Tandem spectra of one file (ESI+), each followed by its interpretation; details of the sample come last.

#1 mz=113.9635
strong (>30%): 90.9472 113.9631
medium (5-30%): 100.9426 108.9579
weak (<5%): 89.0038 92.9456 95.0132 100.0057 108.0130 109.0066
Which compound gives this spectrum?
Reads as inorganic or metal-containing ion. Confidence 0.80. tR 13.4 min.

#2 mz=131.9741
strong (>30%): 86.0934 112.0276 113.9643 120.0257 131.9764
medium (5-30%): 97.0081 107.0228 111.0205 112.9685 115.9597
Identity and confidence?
Reads as inorganic or metal-containing ion. This scan alone may not settle the call. Confidence 0.78. tR 13.4 min.

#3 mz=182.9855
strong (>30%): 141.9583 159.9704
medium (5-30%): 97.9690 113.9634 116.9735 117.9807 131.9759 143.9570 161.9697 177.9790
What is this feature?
Reads as inorganic or metal-containing ion. Confidence 0.80. tR 13.4 min.

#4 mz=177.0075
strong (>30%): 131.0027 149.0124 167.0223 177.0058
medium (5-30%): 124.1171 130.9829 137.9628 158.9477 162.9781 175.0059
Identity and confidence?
Reads as metal adduct ion. This scan alone may not settle the call. Confidence 0.95. tR 13.4 min.

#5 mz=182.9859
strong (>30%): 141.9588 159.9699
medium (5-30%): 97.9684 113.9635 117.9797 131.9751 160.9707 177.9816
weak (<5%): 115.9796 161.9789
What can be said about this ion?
Reads as inorganic or metal-containing ion. Confidence 0.80. tR 13.5 min.

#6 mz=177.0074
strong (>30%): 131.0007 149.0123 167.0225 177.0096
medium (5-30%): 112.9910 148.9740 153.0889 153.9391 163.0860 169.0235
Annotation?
Reads as metal adduct ion. Confidence 0.97. tR 13.5 min.

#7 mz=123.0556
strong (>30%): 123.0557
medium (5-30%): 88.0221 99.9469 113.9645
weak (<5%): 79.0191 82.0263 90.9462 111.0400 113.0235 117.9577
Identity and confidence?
Tentative composition C6H7N2O+. tR 13.5 min.

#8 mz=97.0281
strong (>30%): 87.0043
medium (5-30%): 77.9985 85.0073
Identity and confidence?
Tentative composition C5H5O2+. This scan alone may not settle the call. tR 13.5 min.

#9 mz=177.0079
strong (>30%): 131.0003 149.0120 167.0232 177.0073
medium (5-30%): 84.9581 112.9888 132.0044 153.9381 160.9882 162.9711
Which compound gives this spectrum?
Reads as metal adduct ion. This scan alone may not settle the call. Confidence 0.95. tR 13.5 min.

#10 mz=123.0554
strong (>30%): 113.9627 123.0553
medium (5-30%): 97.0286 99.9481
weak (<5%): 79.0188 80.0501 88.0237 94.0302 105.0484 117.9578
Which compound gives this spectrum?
Tentative composition C6H7N2O+. tR 13.5 min.

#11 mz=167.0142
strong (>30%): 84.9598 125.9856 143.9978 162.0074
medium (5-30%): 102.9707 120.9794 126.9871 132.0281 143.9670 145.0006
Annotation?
Reads as inorganic or metal-containing ion. Confidence 0.80. tR 13.5 min.

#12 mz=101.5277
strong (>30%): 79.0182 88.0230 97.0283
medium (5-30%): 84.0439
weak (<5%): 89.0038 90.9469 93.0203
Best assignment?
No confident formula. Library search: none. tR 13.5 min.

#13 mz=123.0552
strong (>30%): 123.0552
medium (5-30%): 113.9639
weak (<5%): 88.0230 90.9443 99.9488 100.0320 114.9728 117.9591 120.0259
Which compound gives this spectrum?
Tentative composition C6H7N2O+. tR 13.5 min.

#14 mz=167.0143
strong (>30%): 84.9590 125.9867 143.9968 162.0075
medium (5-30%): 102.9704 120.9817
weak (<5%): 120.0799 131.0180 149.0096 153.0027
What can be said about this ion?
Reads as inorganic or metal-containing ion. Confidence 0.80. tR 13.5 min.

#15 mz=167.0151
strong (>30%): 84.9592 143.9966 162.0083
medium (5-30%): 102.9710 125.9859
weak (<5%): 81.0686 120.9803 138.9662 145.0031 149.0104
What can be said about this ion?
Probably not a sample metabolite as such: manganese adduct ion, MnC6H10NO+. Confidence 0.63. tR 13.5 min.

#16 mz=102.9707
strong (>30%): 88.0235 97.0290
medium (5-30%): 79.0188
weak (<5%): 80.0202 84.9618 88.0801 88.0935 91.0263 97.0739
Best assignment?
No confident formula. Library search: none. tR 13.5 min.

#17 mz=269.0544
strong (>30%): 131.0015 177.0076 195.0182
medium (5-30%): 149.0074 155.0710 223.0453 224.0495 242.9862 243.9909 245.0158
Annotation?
Reads as metal adduct ion. This scan alone may not settle the call. Confidence 0.75. tR 13.5 min.

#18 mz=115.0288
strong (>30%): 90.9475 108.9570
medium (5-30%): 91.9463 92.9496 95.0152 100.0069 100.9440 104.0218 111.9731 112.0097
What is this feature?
Reads as inorganic or metal-containing ion. Confidence 0.80. tR 13.6 min.

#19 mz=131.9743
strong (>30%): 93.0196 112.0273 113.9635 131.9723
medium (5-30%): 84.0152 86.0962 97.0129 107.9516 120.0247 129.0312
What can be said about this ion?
Probably not a sample metabolite as such: iron adduct ion, FeC2H6NO2+. This scan alone may not settle the call. Confidence 0.94. tR 13.6 min.

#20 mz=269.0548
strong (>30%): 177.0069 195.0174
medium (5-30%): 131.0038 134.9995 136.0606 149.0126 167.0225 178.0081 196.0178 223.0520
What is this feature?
Reads as metal adduct ion. This scan alone may not settle the call. Confidence 0.75. tR 13.6 min.

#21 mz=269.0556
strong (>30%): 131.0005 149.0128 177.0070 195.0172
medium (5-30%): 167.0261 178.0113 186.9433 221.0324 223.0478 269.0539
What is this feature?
Reads as metal adduct ion. Confidence 0.77. tR 13.6 min.

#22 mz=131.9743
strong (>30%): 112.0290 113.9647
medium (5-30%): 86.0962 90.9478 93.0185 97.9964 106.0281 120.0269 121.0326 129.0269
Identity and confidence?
Probably not a sample metabolite as such: iron adduct ion, FeC2H6NO2+. This scan alone may not settle the call. Confidence 0.94. tR 13.6 min.

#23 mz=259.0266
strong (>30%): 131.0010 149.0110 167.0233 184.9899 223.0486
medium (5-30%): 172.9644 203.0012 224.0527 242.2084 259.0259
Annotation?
Reads as metal adduct ion. Confidence 0.63. tR 13.6 min.

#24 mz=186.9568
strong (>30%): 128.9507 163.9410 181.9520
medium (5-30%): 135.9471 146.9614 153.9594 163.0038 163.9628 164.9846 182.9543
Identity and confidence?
Reads as inorganic or metal-containing ion. Confidence 0.65. tR 13.6 min.

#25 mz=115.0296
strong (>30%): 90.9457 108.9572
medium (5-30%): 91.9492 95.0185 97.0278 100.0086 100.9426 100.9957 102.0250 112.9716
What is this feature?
Reads as inorganic or metal-containing ion. This scan alone may not settle the call. Confidence 0.78. tR 13.6 min.

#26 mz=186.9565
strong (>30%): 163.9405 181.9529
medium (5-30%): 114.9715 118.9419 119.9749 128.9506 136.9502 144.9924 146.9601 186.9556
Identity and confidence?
Reads as inorganic or metal-containing ion. Confidence 0.80. tR 13.7 min.

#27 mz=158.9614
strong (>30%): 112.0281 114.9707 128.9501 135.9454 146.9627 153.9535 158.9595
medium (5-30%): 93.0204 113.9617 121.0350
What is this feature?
Reads as inorganic or metal-containing ion. Confidence 0.80. tR 13.7 min.

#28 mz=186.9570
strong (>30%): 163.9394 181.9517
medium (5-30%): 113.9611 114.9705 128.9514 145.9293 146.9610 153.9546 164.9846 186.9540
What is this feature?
Reads as inorganic or metal-containing ion. Confidence 0.80. tR 13.7 min.

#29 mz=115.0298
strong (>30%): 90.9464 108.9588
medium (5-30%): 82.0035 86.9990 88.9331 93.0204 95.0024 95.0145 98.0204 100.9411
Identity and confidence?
Reads as inorganic or metal-containing ion. Confidence 0.80. tR 13.7 min.

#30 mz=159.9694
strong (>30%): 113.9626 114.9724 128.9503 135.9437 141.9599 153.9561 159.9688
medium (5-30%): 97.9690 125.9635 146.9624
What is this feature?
Reads as inorganic or metal-containing ion. Confidence 0.80. tR 13.7 min.

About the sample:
Organism: Mus musculus
Instrument: maXis
Material: liver
Treatment: saline, Streptococcus
Title: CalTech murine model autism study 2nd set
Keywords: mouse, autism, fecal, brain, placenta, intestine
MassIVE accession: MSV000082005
